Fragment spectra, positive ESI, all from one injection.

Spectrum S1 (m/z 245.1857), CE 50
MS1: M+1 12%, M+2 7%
57.0862[5]; 69.0698[8] C5H9+; 70.0651[18] C4H8N+; 84.0812[5] C5H10N+; 86.0963[100] C5H12N+; 120.0804[8] C8H10N+
[M+H]+ of C12H24N2O3; a weak lead is H-Leu-Ile-OH, CCC(C)C(NC(=O)C(N)CC(C)C)C(=O)O or something close to it. Class: Carboxylic acids and derivatives. Confidence 0.57. Observed at 17.1 min.

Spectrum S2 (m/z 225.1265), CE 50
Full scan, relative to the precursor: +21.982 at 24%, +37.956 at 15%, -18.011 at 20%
58.0650[100] C3H8N+; 70.0651[81] C4H8N+; 86.0964[74] C5H12N+; 97.1121[52]; 147.9687[50]; 153.1388[63]; 181.1339[69]
The ion is C8H21N2O3S+. Class: Organic sulfonic acids and derivatives. This scan alone may not settle the call. Confidence 0.98. Observed at 17.1 min.
Chance of each structure for C8H21N2O3S [M]+: 3-aminopropyl-dimethyl-(3-sulfopropyl)azanium, C[N+](C)(CCCN)CCCS(=O)(=O)O (30%) | something else (70%)

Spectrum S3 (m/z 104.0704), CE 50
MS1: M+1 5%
56.0494[100] C3H6N+ (loss of CH4O2); 57.0336[5] C3H5O+ (loss of CH5NO); 58.0651[9] C3H8N+ (loss of CH2O2); 61.0105[65]; 69.0338[4]; 74.0598[5] C3H8NO+ (loss of CH2O); 87.0439[5] C4H7O2+ (loss of NH3); 87.0996[4]; 104.0709[9] C4H10NO2+ precursor
C4H10NO2+; most likely C4H9NO2 as [M+H]+. No structure assigned. Confidence 0.86. Observed at 17.0 min.
Chance of each structure for C4H9NO2 [M+H]+: (3-aminooxetan-3-yl)methanol, NC1(CO)COC1 (11%) | something else (89%)

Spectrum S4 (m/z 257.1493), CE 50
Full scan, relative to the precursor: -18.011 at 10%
70.0651[25] C4H8N+; 84.0808[19] C5H10N+; 98.0603[40] C5H8NO+; 98.0961[100] C6H12N+; 122.0964[8] C8H12N+; 125.8816[10]; 139.0863[12] C7H11N2O+; 221.9750[9]; 223.1452[13]
C12H21N2O4+; most likely C12H20N2O4 as [M+H]+. No structure assigned. Class: Carboxylic acids and derivatives. Confidence 0.73. Observed at 17.0 min.
Chance of each structure for C12H20N2O4 [M+H]+: CCC(C)C(NC(=O)CN1CCCC1=O)C(=O)O (10%) | CC(C)CC(NC(=O)C1CCCN1C=O)C(=O)O (in silico) (6%) | CCC(C)C(NC(=O)C1CCCN1C=O)C(=O)O (in silico) (5%) | CC(C)CC(NC(=O)CN1CCCC1=O)C(=O)O (3%) | something else (76%)

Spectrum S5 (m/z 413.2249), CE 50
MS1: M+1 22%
60.0557[12]; 70.0651[55] C4H8N+; 74.0601[34] C3H8NO+; 84.0807[13] C5H10N+; 102.9592[11]; 110.0711[100] C5H8N3+; 113.0701[13] C5H9N2O+; 115.0873[15] C5H11N2O+; 156.0768[28] C6H10N3O2+; 175.1189[12] C6H15N4O2+; 241.1295[12] C10H17N4O3+; 276.1669[71] C10H22N5O4+; 413.2248[15] C16H29N8O5+ precursor
[M+H]+ of C16H28N8O5; a weak lead is CC(O)C(N)C(=O)NC(CCCN=C(N)N)C(=O)NC(Cc1cnc[nH]1)C(=O)O or something close to it. Class: Polypeptides. Confidence 0.54. Observed at 17.0 min.
Chance of each structure for C16H28N8O5 [M+H]+: CC(O)C(N)C(=O)NC(CCCN=C(N)N)C(=O)NC(Cc1cnc[nH]1)C(=O)O (54%) | something else (46%)

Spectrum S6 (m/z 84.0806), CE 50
42.0149[2]; 56.0495[19] C3H6N+ (loss of C2H4); 84.0807[100] C5H10N+ precursor
The ion is C5H10N+. This scan alone may not settle the call. Confidence 0.98. Observed at 17.0 min.
Chance of each structure: Pentanenitrile, CCCCC#N as [M+H]+ (10%) | piperidin-2-ol, OC1CCCCN1 as [M+H-H2O]+ (3%) | piperidin-4-ol, OC1CCNCC1 as [M+H-H2O]+ (3%) | Prolinol, OCC1CCCN1 as [M+H-H2O]+ (3%) | Pentanamide, CCCCC(N)=O as [M+H-H2O]+ (3%) | something else (78%)

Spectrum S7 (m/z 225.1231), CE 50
58.0650[100] C3H8N+; 84.0443[29] C4H6NO+; 86.0964[25] C5H12N+; 111.0554[17] C5H7N2O+; 168.0686[54]; 225.1266[38]
The ion is C11H17N2O3+. This scan alone may not settle the call. Confidence 0.97. The spectrum may be mixed. Observed at 17.0 min.

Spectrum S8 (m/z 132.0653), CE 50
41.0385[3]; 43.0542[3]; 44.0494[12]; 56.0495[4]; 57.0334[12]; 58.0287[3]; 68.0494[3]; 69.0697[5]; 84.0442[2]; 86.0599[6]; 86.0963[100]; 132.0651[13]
The ion is C5H10NO3+. Some main peaks are unassigned, so the spectrum may be mixed. The spectrum may be mixed. Observed at 17.0 min.

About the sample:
Organism: Escherichia coli
Instrument: Thermo Orbitrap Exploris 240
Material: culture supernatant
Strain: clinical isolate
Time: 4 h
Treatment: untreated growth control
Title: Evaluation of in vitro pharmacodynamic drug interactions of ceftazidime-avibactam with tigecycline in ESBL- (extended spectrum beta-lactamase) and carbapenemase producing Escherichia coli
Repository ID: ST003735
